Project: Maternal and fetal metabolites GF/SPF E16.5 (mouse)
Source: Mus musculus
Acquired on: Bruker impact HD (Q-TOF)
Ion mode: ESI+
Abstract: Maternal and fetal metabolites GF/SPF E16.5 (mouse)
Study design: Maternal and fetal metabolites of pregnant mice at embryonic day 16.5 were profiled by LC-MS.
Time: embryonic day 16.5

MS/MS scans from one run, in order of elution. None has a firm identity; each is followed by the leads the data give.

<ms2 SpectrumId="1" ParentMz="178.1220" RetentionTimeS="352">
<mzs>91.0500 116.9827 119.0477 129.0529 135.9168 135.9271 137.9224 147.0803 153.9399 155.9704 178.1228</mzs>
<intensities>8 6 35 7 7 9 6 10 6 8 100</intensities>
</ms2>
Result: Ion formula probably C11H16NO+.

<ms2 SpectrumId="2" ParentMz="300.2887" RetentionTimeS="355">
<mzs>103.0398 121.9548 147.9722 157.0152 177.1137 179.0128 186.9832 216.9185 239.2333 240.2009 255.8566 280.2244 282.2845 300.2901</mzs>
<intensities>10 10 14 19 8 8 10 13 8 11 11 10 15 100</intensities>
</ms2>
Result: Ion formula probably C18H38NO2+. This scan alone may not settle the call.

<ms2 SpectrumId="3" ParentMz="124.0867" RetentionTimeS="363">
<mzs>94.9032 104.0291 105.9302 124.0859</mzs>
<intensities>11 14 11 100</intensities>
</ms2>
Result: Ion formula probably C6H10N3+.

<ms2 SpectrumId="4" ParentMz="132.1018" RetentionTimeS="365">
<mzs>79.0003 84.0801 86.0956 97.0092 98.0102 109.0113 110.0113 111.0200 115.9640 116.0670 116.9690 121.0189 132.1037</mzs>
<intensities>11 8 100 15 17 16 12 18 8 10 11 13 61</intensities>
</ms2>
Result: Neutral losses: CH2O2 to 86.0956. Fragments with one fitting formula: 86.0956 C5H12N+, 84.0801 C5H10N+. Commonly read as 86.0956 (leucine or isoleucine immonium), though other structures fit. Candidate ion formulas, none certain: C6H14NO2+ 0.21. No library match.

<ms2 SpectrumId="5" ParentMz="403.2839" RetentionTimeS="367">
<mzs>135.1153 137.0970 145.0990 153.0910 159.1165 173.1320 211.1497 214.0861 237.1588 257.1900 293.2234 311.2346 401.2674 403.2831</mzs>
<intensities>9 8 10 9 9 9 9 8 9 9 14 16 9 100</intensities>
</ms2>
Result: Ion formula probably C25H39O4+.

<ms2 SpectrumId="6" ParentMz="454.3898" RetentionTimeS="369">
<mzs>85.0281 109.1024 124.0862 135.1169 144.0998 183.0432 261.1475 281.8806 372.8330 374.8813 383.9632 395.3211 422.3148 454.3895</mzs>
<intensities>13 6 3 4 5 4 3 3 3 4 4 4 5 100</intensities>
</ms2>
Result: Ion formula probably C27H52NO4+. This scan alone may not settle the call.

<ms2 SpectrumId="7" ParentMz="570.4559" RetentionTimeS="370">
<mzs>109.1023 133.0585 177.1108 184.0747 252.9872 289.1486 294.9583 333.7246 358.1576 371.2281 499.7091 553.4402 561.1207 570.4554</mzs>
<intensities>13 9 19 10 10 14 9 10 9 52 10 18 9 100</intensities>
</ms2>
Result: Ion formula probably C29H64NO9+. The call may need more than this one scan.

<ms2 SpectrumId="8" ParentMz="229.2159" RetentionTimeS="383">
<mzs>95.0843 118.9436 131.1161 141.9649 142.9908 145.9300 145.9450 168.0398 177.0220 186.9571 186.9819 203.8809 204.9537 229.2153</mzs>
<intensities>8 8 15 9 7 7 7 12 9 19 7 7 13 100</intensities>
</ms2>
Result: Composition C14H29O2+; not identified further. This scan alone may not settle the call.

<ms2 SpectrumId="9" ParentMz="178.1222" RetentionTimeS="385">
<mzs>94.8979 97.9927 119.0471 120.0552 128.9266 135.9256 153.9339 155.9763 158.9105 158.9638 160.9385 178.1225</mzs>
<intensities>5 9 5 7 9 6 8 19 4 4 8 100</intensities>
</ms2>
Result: Ion formula probably C11H16NO+. This scan alone may not settle the call.

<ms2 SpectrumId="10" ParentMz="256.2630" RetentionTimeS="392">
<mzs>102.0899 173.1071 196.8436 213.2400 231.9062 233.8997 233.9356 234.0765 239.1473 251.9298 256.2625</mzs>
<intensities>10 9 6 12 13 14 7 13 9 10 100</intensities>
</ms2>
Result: Ion formula probably C16H34NO+. This scan alone may not settle the call.

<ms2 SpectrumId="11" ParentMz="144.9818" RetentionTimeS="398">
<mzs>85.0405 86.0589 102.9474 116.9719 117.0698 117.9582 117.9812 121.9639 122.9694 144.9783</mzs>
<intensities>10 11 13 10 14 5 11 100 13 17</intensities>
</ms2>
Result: Likely inorganic or metal-containing ion. Estimated probability 0.65.

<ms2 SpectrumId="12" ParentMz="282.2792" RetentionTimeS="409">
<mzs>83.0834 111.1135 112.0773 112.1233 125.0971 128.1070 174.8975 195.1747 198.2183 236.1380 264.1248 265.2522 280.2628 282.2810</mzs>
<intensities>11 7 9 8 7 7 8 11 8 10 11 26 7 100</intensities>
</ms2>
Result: Neutral losses: NH3 to 265.2522. Fragments with one fitting formula: 128.1070 C7H14NO+. No confident formula. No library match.

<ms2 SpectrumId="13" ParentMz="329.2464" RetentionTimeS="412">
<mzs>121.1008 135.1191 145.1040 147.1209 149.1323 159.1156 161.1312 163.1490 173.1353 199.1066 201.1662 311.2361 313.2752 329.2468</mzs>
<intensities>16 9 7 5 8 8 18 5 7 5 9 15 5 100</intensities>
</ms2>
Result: Composition C22H33O2+; not identified further.

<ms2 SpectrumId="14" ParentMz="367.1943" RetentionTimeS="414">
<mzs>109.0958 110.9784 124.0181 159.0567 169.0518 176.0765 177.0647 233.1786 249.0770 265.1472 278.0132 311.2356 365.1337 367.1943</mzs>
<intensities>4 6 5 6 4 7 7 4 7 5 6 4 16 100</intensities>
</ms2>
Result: No confident formula. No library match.

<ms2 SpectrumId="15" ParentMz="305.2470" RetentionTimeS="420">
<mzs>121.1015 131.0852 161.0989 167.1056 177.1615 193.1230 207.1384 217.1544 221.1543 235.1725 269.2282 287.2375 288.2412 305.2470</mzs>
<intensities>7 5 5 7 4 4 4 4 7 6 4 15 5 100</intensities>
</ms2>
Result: Composition C20H33O2+; not identified further.

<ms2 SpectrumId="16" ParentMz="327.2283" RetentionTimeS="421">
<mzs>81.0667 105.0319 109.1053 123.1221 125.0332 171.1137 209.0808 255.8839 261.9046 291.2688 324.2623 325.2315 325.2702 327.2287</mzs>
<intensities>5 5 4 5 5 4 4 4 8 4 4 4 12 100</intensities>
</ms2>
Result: Composition C20H32NaO2+; not identified further. Another ion of the same compound would help confirm this.

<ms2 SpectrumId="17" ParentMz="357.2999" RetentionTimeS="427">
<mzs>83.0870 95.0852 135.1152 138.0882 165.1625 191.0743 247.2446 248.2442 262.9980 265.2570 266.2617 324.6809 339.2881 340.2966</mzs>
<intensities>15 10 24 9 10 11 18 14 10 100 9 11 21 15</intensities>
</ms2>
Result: Composition C21H41O4+; not identified further. Some main peaks are unassigned, so the spectrum may be mixed.

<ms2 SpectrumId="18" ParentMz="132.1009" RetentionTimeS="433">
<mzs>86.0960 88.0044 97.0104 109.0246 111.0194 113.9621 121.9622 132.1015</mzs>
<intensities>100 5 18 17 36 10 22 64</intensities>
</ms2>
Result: Neutral losses: CH2O2 to 86.0960. Fragments with one fitting formula: 86.0960 C5H12N+. Commonly read as 86.0960 (leucine or isoleucine immonium), though other structures fit. No confident formula. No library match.

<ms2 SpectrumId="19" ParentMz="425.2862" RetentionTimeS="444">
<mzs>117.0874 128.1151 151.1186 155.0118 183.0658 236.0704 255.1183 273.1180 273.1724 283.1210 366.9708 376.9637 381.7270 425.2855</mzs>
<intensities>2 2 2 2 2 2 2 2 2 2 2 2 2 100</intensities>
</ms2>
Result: Ion formula probably C22H42NaO6+. Another ion of the same compound would help confirm this.

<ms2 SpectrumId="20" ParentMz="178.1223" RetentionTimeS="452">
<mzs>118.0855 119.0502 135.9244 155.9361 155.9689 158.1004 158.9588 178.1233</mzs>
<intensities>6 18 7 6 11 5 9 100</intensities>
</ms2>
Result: Composition C11H16NO+; not identified further. This scan alone may not settle the call.

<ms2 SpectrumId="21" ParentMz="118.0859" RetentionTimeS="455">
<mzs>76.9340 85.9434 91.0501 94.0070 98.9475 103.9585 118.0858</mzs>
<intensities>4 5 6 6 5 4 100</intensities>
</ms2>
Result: Ion formula probably C5H12NO2+.

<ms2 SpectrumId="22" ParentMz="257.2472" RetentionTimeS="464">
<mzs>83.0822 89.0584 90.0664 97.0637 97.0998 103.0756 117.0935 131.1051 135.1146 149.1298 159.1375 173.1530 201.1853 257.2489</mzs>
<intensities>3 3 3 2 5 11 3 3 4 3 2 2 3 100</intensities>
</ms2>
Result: Fragments with one fitting formula: 173.1530 C10H21O2+, 159.1375 C9H19O2+. No confident formula. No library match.

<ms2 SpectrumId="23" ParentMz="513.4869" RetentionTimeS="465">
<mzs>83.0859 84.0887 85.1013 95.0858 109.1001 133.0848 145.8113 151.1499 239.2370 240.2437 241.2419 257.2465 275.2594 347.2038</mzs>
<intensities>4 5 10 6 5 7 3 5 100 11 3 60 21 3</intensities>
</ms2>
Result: Composition C32H65O4+; not identified further.

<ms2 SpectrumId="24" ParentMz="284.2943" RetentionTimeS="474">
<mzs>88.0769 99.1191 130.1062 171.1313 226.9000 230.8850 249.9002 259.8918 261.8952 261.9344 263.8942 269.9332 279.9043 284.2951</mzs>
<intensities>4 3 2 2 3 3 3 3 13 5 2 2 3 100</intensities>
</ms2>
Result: Ion formula probably C18H38NO+.

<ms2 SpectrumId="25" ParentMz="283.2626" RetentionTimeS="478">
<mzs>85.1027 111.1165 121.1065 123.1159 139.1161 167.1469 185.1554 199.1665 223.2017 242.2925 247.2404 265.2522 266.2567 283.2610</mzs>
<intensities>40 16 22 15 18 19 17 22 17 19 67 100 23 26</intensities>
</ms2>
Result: Composition C18H35O2+; not identified further. Some main peaks are unassigned, so the spectrum may be mixed.

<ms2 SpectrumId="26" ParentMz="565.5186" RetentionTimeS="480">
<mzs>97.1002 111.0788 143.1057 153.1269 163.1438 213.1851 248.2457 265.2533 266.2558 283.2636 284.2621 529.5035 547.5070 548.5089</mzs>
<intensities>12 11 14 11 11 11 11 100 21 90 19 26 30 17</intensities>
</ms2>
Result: Composition C36H69O4+; not identified further. This scan alone may not settle the call.

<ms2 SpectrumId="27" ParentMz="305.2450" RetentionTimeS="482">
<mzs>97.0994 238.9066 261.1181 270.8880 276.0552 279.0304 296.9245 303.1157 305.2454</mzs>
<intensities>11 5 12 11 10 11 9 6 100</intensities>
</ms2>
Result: Composition C18H34NaO2+; not identified further. Another ion of the same compound would help confirm this.

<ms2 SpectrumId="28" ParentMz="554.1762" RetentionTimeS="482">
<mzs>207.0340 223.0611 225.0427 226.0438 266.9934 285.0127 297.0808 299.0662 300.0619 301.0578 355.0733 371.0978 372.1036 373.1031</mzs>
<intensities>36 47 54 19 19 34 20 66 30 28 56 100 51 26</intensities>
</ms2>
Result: No confident formula. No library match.

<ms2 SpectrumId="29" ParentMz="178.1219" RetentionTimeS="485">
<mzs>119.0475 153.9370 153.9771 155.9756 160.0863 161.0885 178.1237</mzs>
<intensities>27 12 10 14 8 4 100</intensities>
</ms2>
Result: Neutral losses: C3H9N to 119.0475. No confident formula. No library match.
